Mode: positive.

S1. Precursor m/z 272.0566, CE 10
272.057/100.0 precursor;254.102/0.6;248.901/0.6;186.020/0.5 C5H9NNaO3S+ (loss of C4H6O2);152.032/0.7 C5H7NNaO3+
Annotation: Best ion formula, uncertain: C9H15NNaO5S+. Class: Carboxylic acids and derivatives.

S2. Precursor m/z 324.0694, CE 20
324.069/19.9 precursor;148.037/100.0 C6H7NNaO2+
Annotation: Best ion formula, uncertain: C12H15NNaO8+. Another ion of the same compound would help confirm this.

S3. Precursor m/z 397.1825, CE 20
397.184/27.9 precursor;334.187/12.5;333.184/100.0 C15H29N2O4S+ (loss of CH4OS);271.201/4.6;270.193/9.0;270.151/4.7;269.186/5.8 C14H25N2O3+;221.128/4.8
Annotation: Best ion formula, uncertain: C16H33N2O5S2+.

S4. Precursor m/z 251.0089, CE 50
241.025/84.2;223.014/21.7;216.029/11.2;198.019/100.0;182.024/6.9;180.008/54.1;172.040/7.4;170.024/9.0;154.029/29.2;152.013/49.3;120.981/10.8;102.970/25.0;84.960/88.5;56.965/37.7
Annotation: Reads as calcium adduct ion (CaC7H7N4O4+).

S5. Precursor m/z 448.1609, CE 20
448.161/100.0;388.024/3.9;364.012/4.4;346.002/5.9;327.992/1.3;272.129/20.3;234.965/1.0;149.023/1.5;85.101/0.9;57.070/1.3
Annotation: Mass differences fit C6H8O6 to 272.129. Fragments with one fitting formula: 57.070 C4H9+. Ranked ion formulas (unconfirmed): C22H26NO9+, score 0.48. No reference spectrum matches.

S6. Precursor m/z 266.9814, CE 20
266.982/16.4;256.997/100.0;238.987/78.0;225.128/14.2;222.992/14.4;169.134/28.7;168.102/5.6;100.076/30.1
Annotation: Mass differences fit CO to 238.987, CO2 to 222.992. No formula scored well. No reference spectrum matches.

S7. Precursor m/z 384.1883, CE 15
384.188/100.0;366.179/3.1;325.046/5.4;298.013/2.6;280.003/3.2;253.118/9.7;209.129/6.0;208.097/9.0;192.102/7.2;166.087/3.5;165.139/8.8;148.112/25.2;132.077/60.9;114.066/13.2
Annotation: Ranked ion formulas (unconfirmed): C16H26N5O6+, score 0.85. Top candidate: [M+H]+ of C16H25N5O6. Under C16H26N5O6+: main product ions: 366.179 C16H24N5O5+, 253.118 C12H17N2O4+, 209.129 C11H17N2O2+, 208.097 C11H14NO3+, 192.102 C11H14NO2+, 166.087 C9H12NO2+, 165.139 C10H17N2+, 148.112 C10H14N+, 132.077 C4H10N3O2+, 114.066 C4H8N3O+. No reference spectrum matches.

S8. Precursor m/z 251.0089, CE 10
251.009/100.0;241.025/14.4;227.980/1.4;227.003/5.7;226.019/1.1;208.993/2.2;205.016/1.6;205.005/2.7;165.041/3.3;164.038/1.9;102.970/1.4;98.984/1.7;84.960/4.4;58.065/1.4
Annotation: Mass differences fit CH2O2 to 205.005. No formula scored well. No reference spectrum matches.

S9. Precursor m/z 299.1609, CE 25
299.161/43.4 precursor;281.150/19.7 C14H21N2O4+ (loss of H2O);256.013/6.1;241.025/4.7;182.082/5.2 C9H12NO3+;169.134/70.0 C9H17N2O+;167.057/10.8;100.076/100.0 C5H10NO+
Annotation: Best ion formula, uncertain: C14H23N2O5+.

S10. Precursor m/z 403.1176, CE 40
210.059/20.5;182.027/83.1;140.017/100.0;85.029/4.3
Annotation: Ranked ion formulas (unconfirmed): C16H23N2O8S+, score 0.45. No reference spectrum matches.

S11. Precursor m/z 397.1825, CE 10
397.182/100.0 precursor;378.818/1.5;355.974/6.2;334.188/1.4;333.184/12.7 C15H29N2O4S+ (loss of CH4OS);317.963/1.1;300.006/1.5;271.154/4.1 C14H23O5+;221.092/1.0;178.229/1.3
Annotation: Best ion formula, uncertain: C16H33N2O5S2+. A better scan would help confirm this.

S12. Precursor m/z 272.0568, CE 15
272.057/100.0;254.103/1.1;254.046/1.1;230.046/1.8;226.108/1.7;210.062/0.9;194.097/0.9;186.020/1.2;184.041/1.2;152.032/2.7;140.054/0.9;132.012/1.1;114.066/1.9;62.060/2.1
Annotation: Mass differences fit H2O to 254.046, C2H2O to 230.046. Fragments with one fitting formula: 114.066 C4H8N3O+, 62.060 C2H8NO+. No formula scored well. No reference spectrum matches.

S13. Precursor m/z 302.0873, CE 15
302.086/4.9 precursor;126.055/100.0 C6H8NO2+
Annotation: Best ion formula, uncertain: C12H16NO8+.

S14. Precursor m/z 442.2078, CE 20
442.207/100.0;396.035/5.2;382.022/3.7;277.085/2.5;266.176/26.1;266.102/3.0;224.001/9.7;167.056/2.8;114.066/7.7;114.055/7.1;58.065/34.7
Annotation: Mass differences fit C6H8O6 to 266.176. Fragments with one fitting formula: 167.056 C6H7N4O2+, 114.066 C4H8N3O+, 114.055 C5H8NO2+, 58.065 C3H8N+. No formula scored well. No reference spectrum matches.

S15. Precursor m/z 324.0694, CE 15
324.069/66.3 precursor;148.037/100.0 C6H7NNaO2+
Annotation: Best ion formula, uncertain: C12H15NNaO8+. Another ion of the same compound would help confirm this.

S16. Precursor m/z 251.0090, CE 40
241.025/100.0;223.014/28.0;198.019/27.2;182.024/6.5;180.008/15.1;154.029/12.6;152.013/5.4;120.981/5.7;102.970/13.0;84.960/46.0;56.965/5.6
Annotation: Reads as calcium adduct ion (CaC7H7N4O4+).

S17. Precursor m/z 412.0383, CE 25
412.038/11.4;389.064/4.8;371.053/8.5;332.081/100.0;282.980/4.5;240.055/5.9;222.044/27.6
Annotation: Mass differences fit SO3 to 332.081. No formula scored well. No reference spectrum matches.

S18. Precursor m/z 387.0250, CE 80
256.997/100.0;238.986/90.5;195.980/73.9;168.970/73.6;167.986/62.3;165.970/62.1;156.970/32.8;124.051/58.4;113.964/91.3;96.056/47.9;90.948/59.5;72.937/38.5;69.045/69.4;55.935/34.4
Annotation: Likely inorganic or metal-containing ion.

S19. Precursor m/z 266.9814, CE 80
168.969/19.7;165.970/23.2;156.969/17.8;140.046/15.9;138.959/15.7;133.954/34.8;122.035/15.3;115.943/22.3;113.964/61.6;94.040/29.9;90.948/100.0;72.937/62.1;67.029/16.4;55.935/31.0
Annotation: Likely inorganic or metal-containing ion.

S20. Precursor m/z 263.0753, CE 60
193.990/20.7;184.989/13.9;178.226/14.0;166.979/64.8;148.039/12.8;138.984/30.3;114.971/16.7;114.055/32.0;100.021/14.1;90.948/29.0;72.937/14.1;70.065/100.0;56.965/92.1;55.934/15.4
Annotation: Fragments with one fitting formula: 148.039 C8H6NO2+, 114.055 C5H8NO2+, 70.065 C4H8N+. Commonly read as 70.065 (proline immonium), though other structures fit. No formula scored well. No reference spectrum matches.

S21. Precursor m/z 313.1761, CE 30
313.176/17.4 precursor;241.025/12.1;169.134/48.2 C9H17N2O+;100.076/100.0 C5H10NO+
Annotation: Best ion formula, uncertain: C15H25N2O5+.

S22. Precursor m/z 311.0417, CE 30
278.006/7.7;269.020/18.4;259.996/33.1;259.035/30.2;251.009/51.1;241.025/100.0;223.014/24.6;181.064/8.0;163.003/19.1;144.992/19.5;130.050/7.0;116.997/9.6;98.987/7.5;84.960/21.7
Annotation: Fragments with one fitting formula: 130.050 C5H8NO3+. No formula scored well. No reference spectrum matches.

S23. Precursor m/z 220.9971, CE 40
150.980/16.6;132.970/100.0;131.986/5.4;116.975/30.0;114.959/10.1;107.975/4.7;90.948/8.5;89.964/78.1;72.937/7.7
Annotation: Likely inorganic or metal-containing ion.

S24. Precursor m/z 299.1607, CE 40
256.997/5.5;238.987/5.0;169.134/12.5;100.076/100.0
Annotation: Ranked ion formulas (unconfirmed): C14H23N2O5+, score 0.75. Top candidate: [M+H]+ of C14H22N2O5. Under C14H23N2O5+: peaks explained: 169.134 C9H17N2O+, 100.076 C5H10NO+. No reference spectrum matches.

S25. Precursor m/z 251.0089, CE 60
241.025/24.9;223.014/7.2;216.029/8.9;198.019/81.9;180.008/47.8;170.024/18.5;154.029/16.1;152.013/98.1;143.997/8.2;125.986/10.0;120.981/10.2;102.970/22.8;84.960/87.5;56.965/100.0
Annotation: Reads as calcium adduct ion (CaC7H7N4O4+).

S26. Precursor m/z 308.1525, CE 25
272.131/30.7 C13H22NO3S+ (loss of 2 H2O);256.997/12.6;255.105/24.0 C13H19O3S+ (loss of 2 H2O + NH3);254.121/15.1 C13H20NO2S+ (loss of 3 H2O);238.986/16.0;214.089/13.3 C10H16NO2S+ (loss of C3H10O3);169.122/100.0 C10H17O2+;151.111/26.2 C10H15O+;133.101/20.0 C10H13+;125.042/57.6 C7H9S+;123.117/13.6 C9H15+;122.027/34.5 C3H8NO2S+;107.085/19.0 C8H11+;93.070/50.9 C7H9+
Annotation: C13H26NO5S+; most likely C13H25NO5S as [M+H]+. No structure assigned.

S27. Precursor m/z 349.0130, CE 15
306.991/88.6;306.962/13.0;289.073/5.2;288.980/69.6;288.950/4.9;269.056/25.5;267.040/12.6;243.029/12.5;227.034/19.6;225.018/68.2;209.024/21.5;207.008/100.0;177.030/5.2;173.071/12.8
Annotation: Mass differences fit SO3 to 269.056. Ranked ion formulas (unconfirmed): C14H9N2O7S+, score 0.81. Under C14H9N2O7S+: main product ions: 306.991 C13H7O7S+, 269.056 C14H9N2O4+, 243.029 C13H7O5+, 227.034 C13H7O4+, 177.030 C8H5N2O3+. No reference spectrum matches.

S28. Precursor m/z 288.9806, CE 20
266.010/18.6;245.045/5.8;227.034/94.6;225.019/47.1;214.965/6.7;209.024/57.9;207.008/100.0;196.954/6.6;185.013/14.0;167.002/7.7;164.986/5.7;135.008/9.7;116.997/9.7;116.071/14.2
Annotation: Likely metal adduct ion.

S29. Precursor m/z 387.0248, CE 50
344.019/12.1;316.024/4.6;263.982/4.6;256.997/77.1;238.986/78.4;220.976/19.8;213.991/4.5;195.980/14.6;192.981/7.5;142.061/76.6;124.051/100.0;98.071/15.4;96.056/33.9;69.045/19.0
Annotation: Mass differences fit HNCO to 344.019. Fragments with one fitting formula: 142.061 C5H8N3O2+, 124.051 C5H6N3O+, 98.071 C4H8N3+, 96.056 C4H6N3+, 69.045 C3H5N2+. No formula scored well. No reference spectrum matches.

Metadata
Study organism: Homo sapiens
Study: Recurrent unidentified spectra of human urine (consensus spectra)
